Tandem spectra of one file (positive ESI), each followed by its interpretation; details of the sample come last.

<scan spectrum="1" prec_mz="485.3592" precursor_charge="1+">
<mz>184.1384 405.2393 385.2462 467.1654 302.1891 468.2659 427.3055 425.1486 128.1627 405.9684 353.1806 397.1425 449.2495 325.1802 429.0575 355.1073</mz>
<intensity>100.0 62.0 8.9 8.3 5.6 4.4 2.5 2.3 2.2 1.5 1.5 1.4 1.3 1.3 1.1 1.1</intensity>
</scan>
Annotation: Best ion formula, uncertain: C26H49N2O6+. A better scan would help confirm this. Some main peaks are unassigned, so the spectrum may be mixed. Elutes at 3.6 min.

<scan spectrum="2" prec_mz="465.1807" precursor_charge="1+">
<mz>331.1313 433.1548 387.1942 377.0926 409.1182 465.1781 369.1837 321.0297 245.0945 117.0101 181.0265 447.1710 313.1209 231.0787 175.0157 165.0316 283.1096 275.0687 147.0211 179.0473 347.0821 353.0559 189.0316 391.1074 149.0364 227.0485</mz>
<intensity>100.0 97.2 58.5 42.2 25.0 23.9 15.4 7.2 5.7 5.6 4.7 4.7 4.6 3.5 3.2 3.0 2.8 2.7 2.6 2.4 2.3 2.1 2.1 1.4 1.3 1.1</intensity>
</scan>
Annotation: Precursor loses CH4O to 433.1548, C4H8 to 409.1182. Tentative formulas, best first: C20H35O8P2+ (100% of fragment height). The first would be C20H34O8P2 as [M+H]+. If C20H35O8P2+: assigned ions: 447.1710 C20H33O7P2+, 433.1548 C19H31O7P2+, 409.1182 C16H27O8P2+, 377.0926 C15H23O7P2+, 369.1837 C19H30O5P+, 321.0297 C11H15O7P2+, 313.1209 C15H22O5P+, 245.0945 C11H18O4P+, 181.0265 C5H10O5P+. Elutes at 3.6 min.

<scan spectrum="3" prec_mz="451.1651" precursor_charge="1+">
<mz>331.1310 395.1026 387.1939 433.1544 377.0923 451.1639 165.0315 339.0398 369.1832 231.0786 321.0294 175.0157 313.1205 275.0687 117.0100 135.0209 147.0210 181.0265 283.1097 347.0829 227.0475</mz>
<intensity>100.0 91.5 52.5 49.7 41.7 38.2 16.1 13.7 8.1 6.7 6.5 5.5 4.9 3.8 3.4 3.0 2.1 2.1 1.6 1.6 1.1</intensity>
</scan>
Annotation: Precursor loses H2O to 433.1544, C4H8 to 395.1026. Tentative formulas, best first: C19H33O8P2+ (98% of fragment height). The first would be C19H32O8P2 as [M+H]+. If C19H33O8P2+: fragments: 433.1544 C19H31O7P2+, 395.1026 C15H25O8P2+, 377.0923 C15H23O7P2+, 369.1832 C19H30O5P+, 339.0398 C11H17O8P2+, 321.0294 C11H15O7P2+, 313.1205 C15H22O5P+, 231.0786 C10H16O4P+, 175.0157 C6H8O4P+, 165.0315 C5H10O4P+. Elutes at 3.7 min.

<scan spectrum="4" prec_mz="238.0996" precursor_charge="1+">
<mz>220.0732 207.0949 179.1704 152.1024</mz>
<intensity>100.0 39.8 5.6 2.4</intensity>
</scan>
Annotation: Composition C13H17ClNO+; not identified further. A better scan would help confirm this. Some main peaks are unassigned, so the spectrum may be mixed. Elutes at 3.8 min.

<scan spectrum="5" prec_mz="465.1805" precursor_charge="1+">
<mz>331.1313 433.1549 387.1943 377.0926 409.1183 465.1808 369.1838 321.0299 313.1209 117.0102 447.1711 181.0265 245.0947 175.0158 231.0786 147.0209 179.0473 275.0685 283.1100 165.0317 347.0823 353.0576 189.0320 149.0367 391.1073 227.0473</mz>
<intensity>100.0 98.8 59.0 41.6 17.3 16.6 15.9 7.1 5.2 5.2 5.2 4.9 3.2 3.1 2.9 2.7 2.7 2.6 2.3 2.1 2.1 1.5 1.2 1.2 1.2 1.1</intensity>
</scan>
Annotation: Precursor loses CH4O to 433.1549, C4H8 to 409.1183. Tentative formulas, best first: C20H35O8P2+ (100% of fragment height). The first would be C20H34O8P2 as [M+H]+. If C20H35O8P2+: assigned ions: 447.1711 C20H33O7P2+, 433.1549 C19H31O7P2+, 409.1183 C16H27O8P2+, 377.0926 C15H23O7P2+, 369.1838 C19H30O5P+, 321.0299 C11H15O7P2+, 313.1209 C15H22O5P+, 181.0265 C5H10O5P+. Elutes at 3.8 min.

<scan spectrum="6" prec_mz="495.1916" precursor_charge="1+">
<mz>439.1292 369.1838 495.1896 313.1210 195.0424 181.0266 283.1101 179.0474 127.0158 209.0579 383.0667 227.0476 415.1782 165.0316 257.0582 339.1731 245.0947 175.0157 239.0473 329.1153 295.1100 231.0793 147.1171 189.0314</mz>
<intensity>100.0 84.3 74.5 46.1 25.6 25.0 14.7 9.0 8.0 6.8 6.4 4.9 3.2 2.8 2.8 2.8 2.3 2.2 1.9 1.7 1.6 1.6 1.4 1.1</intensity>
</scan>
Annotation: Precursor loses C4H8 to 439.1292. Tentative formulas, best first: C21H37O9P2+ (97% of fragment height). The first would be C21H36O9P2 as [M+H]+. If C21H37O9P2+: fragment formulas: 439.1292 C17H29O9P2+, 383.0667 C13H21O9P2+, 369.1838 C19H30O5P+, 313.1210 C15H22O5P+, 283.1101 C14H20O4P+, 227.0476 C10H12O4P+, 209.0579 C7H14O5P+, 195.0424 C6H12O5P+, 181.0266 C5H10O5P+, 179.0474 C6H12O4P+, 127.0158 C2H8O4P+. Elutes at 3.8 min.

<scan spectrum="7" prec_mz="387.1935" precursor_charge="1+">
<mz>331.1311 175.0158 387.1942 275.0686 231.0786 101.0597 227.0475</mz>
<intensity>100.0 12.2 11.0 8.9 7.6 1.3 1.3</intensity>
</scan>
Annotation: Precursor loses C4H8 to 331.1311. Tentative formulas, best first: C19H32O6P+ (100% of fragment height). Elutes at 3.9 min.

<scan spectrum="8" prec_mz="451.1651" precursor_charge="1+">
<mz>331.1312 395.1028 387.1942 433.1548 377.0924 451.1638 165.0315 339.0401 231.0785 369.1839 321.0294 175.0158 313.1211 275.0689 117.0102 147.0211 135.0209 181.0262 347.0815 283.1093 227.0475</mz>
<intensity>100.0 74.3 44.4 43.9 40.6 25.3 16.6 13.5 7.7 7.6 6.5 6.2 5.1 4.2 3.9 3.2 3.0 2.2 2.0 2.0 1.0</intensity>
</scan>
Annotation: Precursor loses H2O to 433.1548, C4H8 to 395.1028. Tentative formulas, best first: C19H33O8P2+ (100% of fragment height). The first would be C19H32O8P2 as [M+H]+. If C19H33O8P2+: main product ions: 433.1548 C19H31O7P2+, 395.1028 C15H25O8P2+, 377.0924 C15H23O7P2+, 369.1839 C19H30O5P+, 339.0401 C11H17O8P2+, 321.0294 C11H15O7P2+, 313.1211 C15H22O5P+, 231.0785 C10H16O4P+, 175.0158 C6H8O4P+, 165.0315 C5H10O4P+. Elutes at 3.9 min.

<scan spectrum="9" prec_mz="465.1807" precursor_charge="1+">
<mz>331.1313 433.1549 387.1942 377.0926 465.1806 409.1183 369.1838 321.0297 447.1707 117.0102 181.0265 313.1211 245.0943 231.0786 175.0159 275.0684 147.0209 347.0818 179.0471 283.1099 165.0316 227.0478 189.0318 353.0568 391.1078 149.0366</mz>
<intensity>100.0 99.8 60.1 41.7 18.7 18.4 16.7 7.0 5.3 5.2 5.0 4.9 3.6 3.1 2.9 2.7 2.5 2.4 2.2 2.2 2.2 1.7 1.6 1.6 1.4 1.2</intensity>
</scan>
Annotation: Precursor loses CH4O to 433.1549, C4H8 to 409.1183. Tentative formulas, best first: C20H35O8P2+ (100% of fragment height). The first would be C20H34O8P2 as [M+H]+. If C20H35O8P2+: fragment formulas: 447.1707 C20H33O7P2+, 433.1549 C19H31O7P2+, 409.1183 C16H27O8P2+, 377.0926 C15H23O7P2+, 369.1838 C19H30O5P+, 321.0297 C11H15O7P2+, 313.1211 C15H22O5P+, 181.0265 C5H10O5P+. Elutes at 4.0 min.

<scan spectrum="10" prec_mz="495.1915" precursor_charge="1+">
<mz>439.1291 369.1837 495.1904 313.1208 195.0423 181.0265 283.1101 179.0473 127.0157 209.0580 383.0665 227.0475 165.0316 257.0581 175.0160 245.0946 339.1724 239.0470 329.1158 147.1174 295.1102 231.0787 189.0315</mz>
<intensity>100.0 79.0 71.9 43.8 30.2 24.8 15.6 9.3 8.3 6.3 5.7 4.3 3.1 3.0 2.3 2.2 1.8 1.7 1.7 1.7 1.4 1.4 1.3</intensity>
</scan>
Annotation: Precursor loses C4H8 to 439.1291. Tentative formulas, best first: C21H37O9P2+ (100% of fragment height). The first would be C21H36O9P2 as [M+H]+. If C21H37O9P2+: fragment formulas: 439.1291 C17H29O9P2+, 383.0665 C13H21O9P2+, 369.1837 C19H30O5P+, 313.1208 C15H22O5P+, 283.1101 C14H20O4P+, 227.0475 C10H12O4P+, 209.0580 C7H14O5P+, 195.0423 C6H12O5P+, 181.0265 C5H10O5P+, 179.0473 C6H12O4P+, 127.0157 C2H8O4P+. Elutes at 4.0 min.

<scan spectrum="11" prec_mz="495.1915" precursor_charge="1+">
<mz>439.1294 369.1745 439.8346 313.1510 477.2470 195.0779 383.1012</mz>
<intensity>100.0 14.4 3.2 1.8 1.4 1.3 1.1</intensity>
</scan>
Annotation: Precursor loses C4H8 to 439.1294. Tentative formulas, best first: C21H37O9P2+ (85% of fragment height). The first would be C21H36O9P2 as [M+H]+. If C21H37O9P2+: main product ions: 439.1294 C17H29O9P2+, 369.1745 C19H31O3P2+. Elutes at 4.0 min.

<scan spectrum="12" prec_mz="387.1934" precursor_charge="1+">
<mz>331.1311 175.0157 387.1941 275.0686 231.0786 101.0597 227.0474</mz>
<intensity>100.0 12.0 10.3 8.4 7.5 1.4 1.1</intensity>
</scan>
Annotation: Precursor loses C4H8 to 331.1311. Tentative formulas, best first: C19H32O6P+ (100% of fragment height); C24H28NaO3+ (100% of fragment height). If C19H32O6P+: assigned ions: 331.1311 C15H24O6P+, 275.0686 C11H16O6P+, 231.0786 C10H16O4P+, 175.0157 C6H8O4P+. Elutes at 4.0 min.

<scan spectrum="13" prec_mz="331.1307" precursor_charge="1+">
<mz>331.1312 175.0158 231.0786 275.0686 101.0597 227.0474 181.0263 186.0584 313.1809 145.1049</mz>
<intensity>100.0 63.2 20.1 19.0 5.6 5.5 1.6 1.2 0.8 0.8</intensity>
<assignment>"C15H24O6P+ (precursor)" "C6H8O4P+ (loss of C9H16O2)" "C10H16O4P+ (loss of C5H8O2)" "C11H16O6P+ (loss of C4H8)" "C5H9O2+" "C10H12O4P+ (loss of C5H12O2)" "" "" "" ""</assignment>
</scan>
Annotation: Best ion formula, uncertain: C15H24O6P+. Confidence 0.50. Elutes at 4.1 min.
Chance of each structure for C15H23O6P [M+H]+: 0.15 CCCCOP(=O)(OCC1(CO)COC1)Oc1ccccc1 (in silico); 0.85 none of these

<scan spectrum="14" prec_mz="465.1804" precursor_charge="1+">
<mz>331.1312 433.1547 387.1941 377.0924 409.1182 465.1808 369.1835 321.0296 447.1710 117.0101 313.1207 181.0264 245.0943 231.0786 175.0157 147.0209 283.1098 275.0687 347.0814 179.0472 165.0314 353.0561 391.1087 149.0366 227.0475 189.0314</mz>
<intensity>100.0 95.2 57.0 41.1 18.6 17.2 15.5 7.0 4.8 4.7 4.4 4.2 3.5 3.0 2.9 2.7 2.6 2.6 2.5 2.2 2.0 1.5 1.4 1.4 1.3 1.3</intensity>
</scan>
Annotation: Precursor loses CH4O to 433.1547, C4H8 to 409.1182. Tentative formulas, best first: C20H35O8P2+ (100% of fragment height). The first would be C20H34O8P2 as [M+H]+. If C20H35O8P2+: fragment formulas: 447.1710 C20H33O7P2+, 433.1547 C19H31O7P2+, 409.1182 C16H27O8P2+, 377.0924 C15H23O7P2+, 369.1835 C19H30O5P+, 321.0296 C11H15O7P2+, 313.1207 C15H22O5P+, 181.0264 C5H10O5P+. Elutes at 4.1 min.

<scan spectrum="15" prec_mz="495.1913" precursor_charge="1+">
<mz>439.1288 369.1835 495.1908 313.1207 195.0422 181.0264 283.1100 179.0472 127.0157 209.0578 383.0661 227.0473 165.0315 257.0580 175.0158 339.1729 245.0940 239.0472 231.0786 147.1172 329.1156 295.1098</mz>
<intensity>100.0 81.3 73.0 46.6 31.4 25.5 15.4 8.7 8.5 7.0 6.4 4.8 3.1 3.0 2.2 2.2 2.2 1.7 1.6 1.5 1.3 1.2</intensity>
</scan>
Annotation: Precursor loses C4H8 to 439.1288. Tentative formulas, best first: C21H37O9P2+ (100% of fragment height). The first would be C21H36O9P2 as [M+H]+. If C21H37O9P2+: fragment formulas: 439.1288 C17H29O9P2+, 383.0661 C13H21O9P2+, 369.1835 C19H30O5P+, 313.1207 C15H22O5P+, 283.1100 C14H20O4P+, 227.0473 C10H12O4P+, 209.0578 C7H14O5P+, 195.0422 C6H12O5P+, 181.0264 C5H10O5P+, 179.0472 C6H12O4P+, 127.0157 C2H8O4P+. Elutes at 4.1 min.

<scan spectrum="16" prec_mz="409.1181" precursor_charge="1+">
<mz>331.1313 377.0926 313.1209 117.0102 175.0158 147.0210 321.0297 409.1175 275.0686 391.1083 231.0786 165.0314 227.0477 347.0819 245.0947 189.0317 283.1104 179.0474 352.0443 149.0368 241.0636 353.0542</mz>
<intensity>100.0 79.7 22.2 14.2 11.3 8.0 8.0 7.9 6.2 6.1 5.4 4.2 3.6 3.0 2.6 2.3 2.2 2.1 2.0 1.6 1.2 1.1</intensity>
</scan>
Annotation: Reads as metal adduct ion. Confidence 0.80. Elutes at 4.2 min.

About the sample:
Mass spectrometer: LTQ Velos ETD
Run type: pooled QC
Method: lipidomics LC-MS/MS positive mode
Data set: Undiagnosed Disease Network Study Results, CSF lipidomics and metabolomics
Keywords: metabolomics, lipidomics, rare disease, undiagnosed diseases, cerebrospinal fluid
